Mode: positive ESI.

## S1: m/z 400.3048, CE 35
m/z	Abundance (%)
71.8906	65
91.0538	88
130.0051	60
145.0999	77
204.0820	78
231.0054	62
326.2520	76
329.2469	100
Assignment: Tentatively 15(R)-15-methyl Prostaglandin F2-alpha methyl ester, CCCCCC(C)(O)C=CC1C(O)CC(O)C1CC=CCCCC(=O)OC (C22H38O5, [M+NH4]+). tR 2.0 min.

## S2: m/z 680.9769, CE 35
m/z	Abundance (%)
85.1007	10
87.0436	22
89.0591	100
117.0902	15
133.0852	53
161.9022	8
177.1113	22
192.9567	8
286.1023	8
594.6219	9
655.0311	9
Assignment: Unassigned. The spectrum may be mixed. tR 2.1 min.

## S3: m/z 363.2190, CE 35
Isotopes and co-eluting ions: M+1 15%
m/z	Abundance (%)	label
62.9894	1
68.9395	1
71.0851	32	C5H11+
73.0280	77	C3H5O2+
77.0052	4
85.1007	22	C6H13+
99.1163	2
104.9999	100	C3H5O2S+
146.0262	2
150.1246	1
177.0208	17	C6H9O4S+
195.0312	3
205.9068	1
232.9369	1
234.2722	1
288.7954	2
363.2186	3	C18H35O5S+ (precursor)
Assignment: Best ion formula, uncertain: C18H35O5S+. tR 2.1 min.
Structure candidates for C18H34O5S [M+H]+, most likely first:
17% CCCCCCCCCCCCOC(=O)CCS(=O)CCC(=O)O (in silico)
83% none of these

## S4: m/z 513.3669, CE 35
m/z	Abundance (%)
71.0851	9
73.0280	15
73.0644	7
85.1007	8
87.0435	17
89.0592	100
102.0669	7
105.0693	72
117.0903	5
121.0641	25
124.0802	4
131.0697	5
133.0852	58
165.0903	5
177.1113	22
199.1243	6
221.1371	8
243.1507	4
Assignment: Unassigned. The spectrum may be mixed. tR 2.1 min.

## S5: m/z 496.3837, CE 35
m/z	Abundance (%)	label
89.0592	63	C4H9O2+
100.0390	33
103.0385	100	C4H7O3+
125.9281	32
128.8958	27
133.0856	70	C6H13O3+
145.0352	31
176.9175	29
177.1122	35	C8H17O4+
194.1628	29
227.2002	45	C14H27O2+
283.1755	39
297.1537	50	C12H25O8+
370.2189	33
Assignment: Best ion formula, uncertain: C25H54NO8+. A better scan would help confirm this. tR 2.1 min.

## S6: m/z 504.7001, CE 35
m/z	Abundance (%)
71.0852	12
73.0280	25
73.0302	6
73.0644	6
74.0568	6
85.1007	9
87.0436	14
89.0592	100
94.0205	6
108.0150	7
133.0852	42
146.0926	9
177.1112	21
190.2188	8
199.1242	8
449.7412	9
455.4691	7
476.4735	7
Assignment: Not annotated. tR 2.1 min.

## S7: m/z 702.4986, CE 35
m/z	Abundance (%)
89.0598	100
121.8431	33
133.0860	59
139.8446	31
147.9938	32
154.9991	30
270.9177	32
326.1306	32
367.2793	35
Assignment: Best ion formula, uncertain: C34H72NO13+. A better scan would help confirm this. tR 2.1 min.

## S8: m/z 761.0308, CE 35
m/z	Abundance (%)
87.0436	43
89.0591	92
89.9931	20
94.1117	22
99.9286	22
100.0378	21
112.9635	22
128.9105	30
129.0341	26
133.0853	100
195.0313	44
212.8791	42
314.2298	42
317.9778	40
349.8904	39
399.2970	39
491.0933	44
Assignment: Not annotated. The spectrum may be mixed. tR 2.1 min.

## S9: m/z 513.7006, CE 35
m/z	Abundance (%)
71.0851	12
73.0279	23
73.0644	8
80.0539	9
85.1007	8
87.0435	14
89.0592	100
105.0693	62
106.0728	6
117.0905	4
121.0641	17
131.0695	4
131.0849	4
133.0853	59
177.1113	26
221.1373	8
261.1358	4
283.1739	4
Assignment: No annotation. tR 2.1 min.

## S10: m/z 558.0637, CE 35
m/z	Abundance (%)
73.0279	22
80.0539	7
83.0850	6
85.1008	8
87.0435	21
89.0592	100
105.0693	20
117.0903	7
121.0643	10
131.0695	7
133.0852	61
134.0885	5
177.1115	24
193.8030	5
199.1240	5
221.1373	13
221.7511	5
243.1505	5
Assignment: Unknown. The spectrum may be mixed. tR 2.1 min.

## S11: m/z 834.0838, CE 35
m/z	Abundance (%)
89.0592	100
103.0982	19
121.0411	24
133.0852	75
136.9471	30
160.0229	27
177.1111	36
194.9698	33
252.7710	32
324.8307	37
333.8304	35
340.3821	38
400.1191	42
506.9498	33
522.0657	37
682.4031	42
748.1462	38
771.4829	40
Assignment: No confident match or formula. tR 2.1 min.

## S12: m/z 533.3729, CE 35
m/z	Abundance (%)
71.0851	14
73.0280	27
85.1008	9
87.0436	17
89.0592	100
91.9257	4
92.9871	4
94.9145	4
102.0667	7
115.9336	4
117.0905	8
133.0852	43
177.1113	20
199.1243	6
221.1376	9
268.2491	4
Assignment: Unassigned. The spectrum may be mixed. tR 2.1 min.

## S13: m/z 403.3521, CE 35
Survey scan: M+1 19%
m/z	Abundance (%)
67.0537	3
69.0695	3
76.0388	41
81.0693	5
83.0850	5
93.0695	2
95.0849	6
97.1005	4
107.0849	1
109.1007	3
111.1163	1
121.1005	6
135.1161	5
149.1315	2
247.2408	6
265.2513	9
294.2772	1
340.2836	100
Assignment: Ranked ion formulas (unconfirmed): C22H47N2O4+ (score 0.49, explains 87%). tR 2.1 min.

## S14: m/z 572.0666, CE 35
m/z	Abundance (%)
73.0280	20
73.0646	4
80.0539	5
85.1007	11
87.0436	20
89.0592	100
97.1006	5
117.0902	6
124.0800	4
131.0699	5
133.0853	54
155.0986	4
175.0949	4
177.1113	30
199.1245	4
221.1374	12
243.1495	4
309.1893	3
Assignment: Reads as multiply charged ion. This ion alone may not settle the call. The spectrum may be mixed. tR 2.1 min.

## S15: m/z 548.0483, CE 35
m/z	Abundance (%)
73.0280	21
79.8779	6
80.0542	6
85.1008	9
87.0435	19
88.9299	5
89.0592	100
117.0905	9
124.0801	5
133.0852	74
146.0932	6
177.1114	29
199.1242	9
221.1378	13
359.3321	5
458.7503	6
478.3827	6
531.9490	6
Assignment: Unassigned. The spectrum may be mixed. tR 2.2 min.

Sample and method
Sample origin: Homo sapiens
Mass spectrometer: Obitrap ID-X Tribrid
Method: HILIC, positive ESI, metabolomics
Clinical group: deceased body donor
Time: 2-10 days (fresh, pre-placement)
Decomposition stage: Fresh
Material: tibial bone
Title: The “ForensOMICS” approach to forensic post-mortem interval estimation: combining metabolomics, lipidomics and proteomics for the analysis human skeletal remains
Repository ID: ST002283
